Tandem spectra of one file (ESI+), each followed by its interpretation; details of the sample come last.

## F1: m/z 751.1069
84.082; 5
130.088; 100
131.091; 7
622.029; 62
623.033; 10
Fragments with one fitting formula: 130.088 C6H12NO2+, 84.082 C5H10N+. Observed at 17 s.

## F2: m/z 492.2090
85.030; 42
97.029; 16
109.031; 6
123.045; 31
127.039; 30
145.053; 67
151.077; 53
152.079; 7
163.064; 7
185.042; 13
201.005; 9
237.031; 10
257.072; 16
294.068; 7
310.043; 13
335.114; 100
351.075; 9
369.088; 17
Likely formula C21H30O12 ([M+NH4]+, ion C21H34NO12+). Observed at 208 s.

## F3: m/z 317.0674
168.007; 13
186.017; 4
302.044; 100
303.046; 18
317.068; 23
Composition C16H13O7+; not identified further. May be an in-source fragment. Observed at 238 s.

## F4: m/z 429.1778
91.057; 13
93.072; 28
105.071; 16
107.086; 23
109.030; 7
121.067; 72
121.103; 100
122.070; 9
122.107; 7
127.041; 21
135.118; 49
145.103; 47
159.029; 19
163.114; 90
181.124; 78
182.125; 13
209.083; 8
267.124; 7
Likely formula C20H28O10 ([M+H]+, ion C20H29O10+). Observed at 266 s.
Peak formulas, by exact mass: m/z 93.072 C7H9+ | m/z 105.071 C8H9+ | m/z 107.086 C8H11+ | m/z 109.030 C6H5O2+ | m/z 121.067 C8H9O+ | m/z 121.103 C9H13+ | m/z 127.041 C6H7O3+ | m/z 135.118 C10H15+ | m/z 145.103 C11H13+ | m/z 163.114 C11H15O+ | m/z 181.124 C11H17O2+

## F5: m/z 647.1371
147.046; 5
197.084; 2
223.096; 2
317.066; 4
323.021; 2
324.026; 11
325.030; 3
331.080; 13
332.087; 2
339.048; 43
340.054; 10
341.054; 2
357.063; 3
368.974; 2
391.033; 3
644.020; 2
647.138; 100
Candidate ion formulas, none certain: C28H27N2O16+, score 0.20. Observed at 273 s.

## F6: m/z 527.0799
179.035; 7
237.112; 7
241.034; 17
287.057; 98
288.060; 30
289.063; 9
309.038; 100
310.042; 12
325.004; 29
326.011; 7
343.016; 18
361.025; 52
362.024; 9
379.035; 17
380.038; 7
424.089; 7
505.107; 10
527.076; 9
Likely formula C23H20O13 ([M+Na]+, ion C23H20NaO13+). Likely class: Flavonoids. Observed at 275 s.
Peak formulas, by exact mass: m/z 179.035 C9H7O4+ | m/z 241.034 C8H10NaO7+ | m/z 325.004 C7H10NaO13+ | m/z 361.025 C16H9O10+ (C7H11NaO3 lost) | m/z 379.035 C16H11O11+ (C7H9NaO2 lost)

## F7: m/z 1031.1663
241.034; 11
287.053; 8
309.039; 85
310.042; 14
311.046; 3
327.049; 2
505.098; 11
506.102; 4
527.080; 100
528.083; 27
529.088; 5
Composition C46H40NaO26+; not identified further. Another ion of the same compound would help confirm this. Much of the strong signal is not assigned to this ion. Observed at 275 s.

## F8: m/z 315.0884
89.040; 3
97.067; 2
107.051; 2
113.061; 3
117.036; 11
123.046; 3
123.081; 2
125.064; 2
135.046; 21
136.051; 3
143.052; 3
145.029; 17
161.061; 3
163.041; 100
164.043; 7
Likely formula C17H14O6 ([M+H]+, ion C17H15O6+). Observed at 299 s.
Ranked candidates for C17H14O6 [M+H]+: 27% 3,4-Dihydroxycinnamoyl-(Z)-2-(3,4-dihydroxyphenyl)ethenol, O=C(C=Cc1ccc(O)c(O)c1)OC=Cc1ccc(O)c(O)c1 | 6% O=C(C=Cc1ccc(O)c(O)c1)Cc1ccc(O)cc1C(=O)O | 4% O=C(C=Cc1ccc(O)c(O)c1)OC=Cc1cc(O)cc(O)c1 | 63% other
Peak formulas, by exact mass: m/z 135.046 C8H7O2+ (C9H8O4 lost) | m/z 163.041 C9H7O3+ (C8H8O3 lost)

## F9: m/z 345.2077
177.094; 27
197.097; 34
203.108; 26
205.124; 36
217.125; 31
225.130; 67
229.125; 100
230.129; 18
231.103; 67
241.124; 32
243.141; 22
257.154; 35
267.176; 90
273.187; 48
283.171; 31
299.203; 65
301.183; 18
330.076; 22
Likely formula C21H28O4 ([M+H]+, ion C21H29O4+). Likely class: Prenol lipids. Observed at 333 s.
Ranked candidates for C21H28O4 [M+H]+: 16% COc1c(C(C)C)cc2c(c1O)C13CCC(OC1=O)C(C)(C)C3CC2 | 7% COc1c(C(C)C)cc2c(c1O)C13CCCC(C)(C)C1CC2OC3=O | 6% CC(C)c1cc2c(c(O)c1O)C13CCCC(C)(C)C1CCC2OC3=O | 3% COc1c(C(C)C)cc2c(c1O)CC13CCCC(C)(C(=O)O1)C3CC2 | 68% other
Peak formulas, by exact mass: m/z 197.097 C14H13O+ (C7H16O3 lost) | m/z 203.108 C13H15O2+ (C8H14O2 lost) | m/z 205.124 C13H17O2+ (C8H12O2 lost) | m/z 217.125 C14H17O2+ (C7H12O2 lost) | m/z 225.130 C16H17O+ (C5H12O3 lost) | m/z 229.125 C15H17O2+ (C6H12O2 lost) | m/z 231.103 C14H15O3+ (C7H14O lost) | m/z 241.124 C16H17O2+ (C5H12O2 lost) | m/z 243.141 C16H19O2+ (C5H10O2 lost) | m/z 267.176 C19H23O+ (C2H6O3 lost) | m/z 273.187 C18H25O2+ (C3H4O2 lost) | m/z 283.171 C19H23O2+ (C2H6O2 lost) | m/z 299.203 C20H27O2+ (CH2O2 lost) | m/z 301.183 C19H25O3+ (C2H4O lost)

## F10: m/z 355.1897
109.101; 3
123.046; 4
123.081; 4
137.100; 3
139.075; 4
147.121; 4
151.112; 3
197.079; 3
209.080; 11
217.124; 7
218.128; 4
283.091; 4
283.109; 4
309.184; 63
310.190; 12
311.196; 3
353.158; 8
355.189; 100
[M+Na]+ of C20H28O4; probably Carnosic acid, CC(C)c1cc2c(c(O)c1O)C1(C(=O)O)CCCC(C)(C)C1CC2 or a near isomer. Likely class: Prenol lipids. Another ion of the same compound would help confirm this. Observed at 427 s.
Peak formulas, by exact mass: m/z 109.101 C8H13+ | m/z 139.075 C6H12NaO2+ | m/z 217.124 C14H17O2+ (C6H11NaO2 lost) | m/z 309.184 C19H26NaO2+ (CH2O2 lost) | m/z 355.189 precursor

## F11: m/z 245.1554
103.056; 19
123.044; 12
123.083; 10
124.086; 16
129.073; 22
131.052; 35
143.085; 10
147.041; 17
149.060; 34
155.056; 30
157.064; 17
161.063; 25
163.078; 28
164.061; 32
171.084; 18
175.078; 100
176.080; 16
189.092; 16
Fragments with one fitting formula: 123.083 C8H11O+, 103.056 C8H7+. Observed at 429 s.

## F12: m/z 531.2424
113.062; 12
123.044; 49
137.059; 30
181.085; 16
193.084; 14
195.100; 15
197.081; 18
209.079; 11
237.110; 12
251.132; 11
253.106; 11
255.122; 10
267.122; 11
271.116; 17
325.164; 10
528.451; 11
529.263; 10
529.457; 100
Fragments with one fitting formula: 113.062 C6H9O2+. Observed at 622 s.

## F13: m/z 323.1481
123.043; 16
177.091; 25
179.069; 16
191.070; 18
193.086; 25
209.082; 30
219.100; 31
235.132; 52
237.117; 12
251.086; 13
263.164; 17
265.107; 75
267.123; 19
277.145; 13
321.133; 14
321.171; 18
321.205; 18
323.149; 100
Likely formula C15H24O6 ([M+Na]+, ion C15H24NaO6+). Observed at 743 s.
Peak formulas, by exact mass: m/z 177.091 C9H14NaO2+ (C6H10O4 lost) | m/z 191.070 C9H12NaO3+ (C6H12O3 lost) | m/z 193.086 C9H14NaO3+ (C6H10O3 lost) | m/z 235.132 C12H20NaO3+ (C3H4O3 lost) | m/z 265.107 C12H18NaO5+ (C3H6O lost) | m/z 267.123 C12H20NaO5+ (C3H4O lost) | m/z 277.145 C14H22NaO4+ (CH2O2 lost) | m/z 323.149 precursor

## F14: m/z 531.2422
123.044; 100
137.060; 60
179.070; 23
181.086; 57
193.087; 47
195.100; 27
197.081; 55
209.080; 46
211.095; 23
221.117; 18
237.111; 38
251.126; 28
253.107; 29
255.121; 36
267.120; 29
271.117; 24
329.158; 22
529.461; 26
No annotation. Observed at 756 s.

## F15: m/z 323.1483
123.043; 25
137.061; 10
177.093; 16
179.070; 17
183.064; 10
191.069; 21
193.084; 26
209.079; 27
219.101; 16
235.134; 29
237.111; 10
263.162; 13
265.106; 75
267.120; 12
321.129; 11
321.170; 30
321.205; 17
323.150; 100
Tentative composition C15H24NaO6+. The call may need more than this one scan. Observed at 775 s.

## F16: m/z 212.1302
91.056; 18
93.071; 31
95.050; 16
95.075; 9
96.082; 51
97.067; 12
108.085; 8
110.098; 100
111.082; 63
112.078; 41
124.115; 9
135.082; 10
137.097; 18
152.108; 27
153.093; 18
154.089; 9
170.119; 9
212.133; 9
Fragments with one fitting formula: 154.089 C8H12NO2+, 135.082 C9H11O+, 111.082 C7H11O+, 110.098 C7H12N+, 96.082 C6H10N+, 95.050 C6H7O+, 93.071 C7H9+, 91.056 C7H7+. Possible markers: 91.056 (benzyl or tropylium). Observed at 789 s.

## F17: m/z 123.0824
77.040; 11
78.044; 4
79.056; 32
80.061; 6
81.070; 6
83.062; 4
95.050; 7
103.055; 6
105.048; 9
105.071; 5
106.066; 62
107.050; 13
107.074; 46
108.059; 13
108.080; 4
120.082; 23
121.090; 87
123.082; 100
Mass differences fit C2H6O to 77.040. Fragments with one fitting formula: 105.071 C8H9+, 81.070 C6H9+, 79.056 C6H7+, 77.040 C6H5+. Observed at 791 s.

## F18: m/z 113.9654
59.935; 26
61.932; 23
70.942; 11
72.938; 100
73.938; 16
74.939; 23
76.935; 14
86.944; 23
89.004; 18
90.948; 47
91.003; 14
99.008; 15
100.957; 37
Reads as inorganic or metal-containing ion. Observed at 795 s.

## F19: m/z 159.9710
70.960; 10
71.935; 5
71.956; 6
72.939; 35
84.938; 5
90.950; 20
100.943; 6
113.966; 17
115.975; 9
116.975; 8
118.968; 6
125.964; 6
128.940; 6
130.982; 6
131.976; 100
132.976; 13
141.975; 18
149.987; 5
Reads as inorganic or metal-containing ion. Observed at 798 s.

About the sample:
Source given for the study: food metagenome
Instrument: maXis
Material: food and beverage
Method: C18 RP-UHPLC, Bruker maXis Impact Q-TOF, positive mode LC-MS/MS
Extract: ethanol
Title: Global Foodomics dataset 3500
Repository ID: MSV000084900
